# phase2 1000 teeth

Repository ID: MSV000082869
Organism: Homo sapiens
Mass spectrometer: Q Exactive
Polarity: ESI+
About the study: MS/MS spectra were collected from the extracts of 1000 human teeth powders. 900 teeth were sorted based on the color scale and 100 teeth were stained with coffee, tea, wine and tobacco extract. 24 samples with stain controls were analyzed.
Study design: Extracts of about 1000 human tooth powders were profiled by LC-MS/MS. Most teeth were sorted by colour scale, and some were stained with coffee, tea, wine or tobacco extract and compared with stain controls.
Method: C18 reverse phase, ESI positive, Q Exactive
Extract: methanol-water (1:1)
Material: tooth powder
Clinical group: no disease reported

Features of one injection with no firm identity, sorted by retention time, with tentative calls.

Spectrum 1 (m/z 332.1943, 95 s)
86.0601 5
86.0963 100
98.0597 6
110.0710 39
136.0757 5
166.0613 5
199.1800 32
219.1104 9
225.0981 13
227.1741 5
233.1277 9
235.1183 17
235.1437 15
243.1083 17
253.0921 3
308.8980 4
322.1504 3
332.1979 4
Fragments with one fitting formula: 136.0757 C8H10NO+, 110.0710 C5H8N3+, 98.0597 C5H8NO+, 86.0963 C5H12N+, 86.0601 C4H8NO+. Possible markers: 110.0710 (histidine immonium), 86.0963 (leucine or isoleucine immonium).

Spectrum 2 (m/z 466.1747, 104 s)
86.0599 9 C4H8NO+
86.0964 7 C5H12N+
113.0706 16 C5H9N2O+
141.0655 31 C6H9N2O2+
159.0916 13 C10H11N2+
170.0568 10 C8H10O4+•
170.0920 8 C7H12N3O2+
177.0687 25
188.0701 31 C11H10NO2+
198.0869 23 C8H12N3O3+
205.0637 100
205.0942 20
262.0847 42
262.1174 17 C13H16N3O3+
329.1235 16 C16H17N4O4+
357.1186 8 C17H17N4O5+
402.1791 11
466.1741 13 precursor
Likely formula C20H27N5O6S ([M+H]+, ion C20H28N5O6S+). (p = 0.78).
Structure candidates for C20H27N5O6S [M+H]+, most likely first: 0.11 CS(=O)CCC(N)C(=O)NCC(=O)NCC(=O)NC(Cc1c[nH]c2ccccc12)C(=O)O (in silico); 0.89 other

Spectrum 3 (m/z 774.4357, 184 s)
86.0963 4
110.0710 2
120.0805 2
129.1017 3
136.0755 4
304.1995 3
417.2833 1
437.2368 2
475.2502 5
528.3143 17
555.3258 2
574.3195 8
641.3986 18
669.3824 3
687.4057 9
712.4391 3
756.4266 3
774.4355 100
Neutral losses: H2O to 756.4266. Fragments with one fitting formula: 136.0755 C8H10NO+, 129.1017 C6H13N2O+, 120.0805 C8H10N+, 110.0710 C5H8N3+, 86.0963 C5H12N+. Possible markers: 136.0755 (tyrosine immonium), 86.0963 (leucine or isoleucine immonium).

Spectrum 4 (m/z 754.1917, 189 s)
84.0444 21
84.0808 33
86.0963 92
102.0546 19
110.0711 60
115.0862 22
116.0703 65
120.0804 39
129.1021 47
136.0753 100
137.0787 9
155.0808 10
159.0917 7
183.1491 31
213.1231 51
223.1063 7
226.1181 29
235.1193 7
Fragments with one fitting formula: 159.0917 C10H11N2+, 136.0753 C8H10NO+, 129.1021 C6H13N2O+, 120.0804 C8H10N+, 116.0703 C5H10NO2+, 115.0862 C5H11N2O+, 110.0711 C5H8N3+, 102.0546 C4H8NO2+, 86.0963 C5H12N+, 84.0808 C5H10N+, 84.0444 C4H6NO+. Possible markers: 136.0753 (tyrosine immonium), 120.0804 (phenylalanine immonium), 110.0711 (histidine immonium).

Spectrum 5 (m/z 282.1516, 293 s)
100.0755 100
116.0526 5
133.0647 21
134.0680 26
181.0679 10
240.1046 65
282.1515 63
Neutral losses: C3H6 to 240.1046. Candidate ion formulas, none certain: C15H24NO2S+ 0.85. If right, neutral C15H23NO2S, [M+H]+. Assuming C15H24NO2S+: fragments: 240.1046 C12H18NO2S+, 181.0679 C10H13OS+, 133.0647 C9H9O+, 116.0526 C5H10NS+, 100.0755 C5H10NO+.

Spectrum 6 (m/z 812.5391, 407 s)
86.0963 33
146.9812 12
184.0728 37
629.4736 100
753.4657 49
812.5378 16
Neutral losses: C3H9N to 753.4657. Fragments with one fitting formula: 86.0963 C5H12N+.

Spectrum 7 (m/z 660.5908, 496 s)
81.0699 4 C6H9+
82.0650 3
93.0696 4
95.0853 5 C7H11+
107.0853 4
109.1012 3
121.1008 5 C9H13+
135.1166 4 C10H15+
149.1323 3
252.2680 13 C17H34N+
263.2363 14 C18H31O+
264.2678 100 C18H34N+
282.2786 6 C18H36NO+
361.3096 9 C24H41O2+
378.3347 4
612.5704 3
624.5698 16 C42H74NO2+ (loss of 2 H2O)
642.5803 15 C42H76NO3+ (loss of H2O)
Likely formula C42H77NO4 ([M+H]+, ion C42H78NO4+). (p = 0.76)
